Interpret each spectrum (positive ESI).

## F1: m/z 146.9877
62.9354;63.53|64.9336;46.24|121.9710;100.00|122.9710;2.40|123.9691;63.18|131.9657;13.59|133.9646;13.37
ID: Reads as inorganic or metal-containing ion. Observed at 10.1 min.

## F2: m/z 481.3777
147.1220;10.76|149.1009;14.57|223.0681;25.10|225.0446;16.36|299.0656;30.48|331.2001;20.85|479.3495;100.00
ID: Reads as siloxane background ion. A better scan would help confirm this. Observed at 7.9 min.

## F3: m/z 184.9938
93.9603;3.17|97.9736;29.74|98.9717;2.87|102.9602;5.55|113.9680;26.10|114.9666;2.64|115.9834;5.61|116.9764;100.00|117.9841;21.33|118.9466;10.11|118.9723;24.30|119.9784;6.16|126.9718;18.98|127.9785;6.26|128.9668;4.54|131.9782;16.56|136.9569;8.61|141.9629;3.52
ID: Reads as inorganic or metal-containing ion. Observed at 12.3 min.

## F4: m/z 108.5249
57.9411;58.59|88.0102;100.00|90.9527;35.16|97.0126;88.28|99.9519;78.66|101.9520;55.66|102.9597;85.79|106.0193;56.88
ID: Reads as inorganic or metal-containing ion. Observed at 12.3 min.

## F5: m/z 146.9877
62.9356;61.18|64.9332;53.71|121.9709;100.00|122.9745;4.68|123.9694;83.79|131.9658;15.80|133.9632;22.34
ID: Reads as inorganic or metal-containing ion. Observed at 11.1 min.

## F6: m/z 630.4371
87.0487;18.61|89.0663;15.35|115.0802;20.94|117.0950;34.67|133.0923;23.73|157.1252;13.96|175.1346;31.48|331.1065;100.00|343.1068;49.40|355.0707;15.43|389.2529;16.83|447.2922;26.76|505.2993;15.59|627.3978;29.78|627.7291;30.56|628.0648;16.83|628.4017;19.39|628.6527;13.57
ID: Reads as siloxane background ion. A better scan would help confirm this. Observed at 9.0 min.

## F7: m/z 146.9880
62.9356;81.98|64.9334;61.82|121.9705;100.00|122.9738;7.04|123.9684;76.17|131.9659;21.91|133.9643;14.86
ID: Reads as inorganic or metal-containing ion. Observed at 9.6 min.

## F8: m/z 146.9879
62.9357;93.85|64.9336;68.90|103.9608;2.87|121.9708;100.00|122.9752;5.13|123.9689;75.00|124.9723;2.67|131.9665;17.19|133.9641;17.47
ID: Reads as inorganic or metal-containing ion. Observed at 11.7 min.

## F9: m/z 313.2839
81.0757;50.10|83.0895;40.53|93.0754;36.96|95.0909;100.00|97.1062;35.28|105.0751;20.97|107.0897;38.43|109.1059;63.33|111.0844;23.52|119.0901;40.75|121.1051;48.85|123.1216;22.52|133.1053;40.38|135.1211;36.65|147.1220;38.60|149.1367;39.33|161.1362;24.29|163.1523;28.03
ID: Ion formula probably C18H37N2O2+. A better scan would help confirm this. Some main peaks are unassigned, so the spectrum may be mixed. Observed at 7.7 min.

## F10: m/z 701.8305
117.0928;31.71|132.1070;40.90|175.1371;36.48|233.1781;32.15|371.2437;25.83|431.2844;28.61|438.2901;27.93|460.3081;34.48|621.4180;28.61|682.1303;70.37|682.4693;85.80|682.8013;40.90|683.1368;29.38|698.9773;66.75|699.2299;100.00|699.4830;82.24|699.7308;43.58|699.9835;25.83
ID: Small ions: 117.0928 C6H13O2+. Observed at 11.1 min.

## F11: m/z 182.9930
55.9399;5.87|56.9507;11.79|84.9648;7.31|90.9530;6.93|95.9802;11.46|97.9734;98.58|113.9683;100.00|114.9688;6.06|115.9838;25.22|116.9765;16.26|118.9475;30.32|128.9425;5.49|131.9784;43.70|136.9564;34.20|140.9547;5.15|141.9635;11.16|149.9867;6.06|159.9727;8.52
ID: Reads as inorganic or metal-containing ion. Observed at 12.5 min.

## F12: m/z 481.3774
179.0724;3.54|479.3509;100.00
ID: Reads as siloxane background ion. A better scan would help confirm this. Observed at 8.0 min.

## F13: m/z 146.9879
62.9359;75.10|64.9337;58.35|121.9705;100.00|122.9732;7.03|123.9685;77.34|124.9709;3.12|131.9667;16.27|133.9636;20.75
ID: Reads as inorganic or metal-containing ion. Observed at 12.2 min.

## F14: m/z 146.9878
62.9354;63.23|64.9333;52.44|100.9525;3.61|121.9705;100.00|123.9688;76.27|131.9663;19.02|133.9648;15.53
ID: Reads as inorganic or metal-containing ion. Observed at 10.7 min.

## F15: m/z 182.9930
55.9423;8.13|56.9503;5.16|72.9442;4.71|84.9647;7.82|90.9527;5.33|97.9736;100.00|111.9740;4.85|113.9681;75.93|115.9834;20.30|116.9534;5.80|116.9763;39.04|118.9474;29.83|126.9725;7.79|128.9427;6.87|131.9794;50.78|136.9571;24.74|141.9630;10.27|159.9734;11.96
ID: Reads as inorganic or metal-containing ion. Observed at 12.4 min.

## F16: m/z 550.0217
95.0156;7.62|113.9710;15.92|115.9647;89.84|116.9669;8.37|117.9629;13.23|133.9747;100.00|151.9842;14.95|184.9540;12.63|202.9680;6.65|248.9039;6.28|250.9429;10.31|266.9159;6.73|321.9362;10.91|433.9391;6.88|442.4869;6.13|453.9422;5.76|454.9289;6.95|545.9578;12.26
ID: Reads as inorganic or metal-containing ion. Observed at 12.5 min.

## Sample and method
Species: Mus musculus
Acquired on: impact
Study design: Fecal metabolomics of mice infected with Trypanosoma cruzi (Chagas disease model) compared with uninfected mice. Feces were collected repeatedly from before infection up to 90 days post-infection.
This injection: infection phase: post; latitude and longitude as deposited: 32.84 N, 117.26 W; method: LC-MS C18 positive ESI, maXis Impact; material: feces; treatment: Trypanosoma cruzi infection (CL+Luc); extract: 50% methanol; time: day 24 post-infection; health: Chagas disease (infected)
